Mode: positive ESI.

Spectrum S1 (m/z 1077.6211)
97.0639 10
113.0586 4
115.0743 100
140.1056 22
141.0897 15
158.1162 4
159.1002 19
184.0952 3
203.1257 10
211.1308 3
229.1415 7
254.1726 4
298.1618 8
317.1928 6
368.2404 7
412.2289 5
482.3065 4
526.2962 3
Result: Fragments with one fitting formula: 159.1002 C8H15O3+, 141.0897 C8H13O2+, 140.1056 C8H14NO+, 115.0743 C6H11O2+, 97.0639 C6H9O+. Observed at 5.9 min.

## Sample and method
Source: Homo sapiens
Instrument: Q Exactive
Run details: extract: methanol-water (1:1); material: tooth powder; clinical group: no disease reported; method: C18 reverse phase, ESI positive, Q Exactive
Data set: phase2 1000 teeth
Keywords: Teeth, Stains
Repository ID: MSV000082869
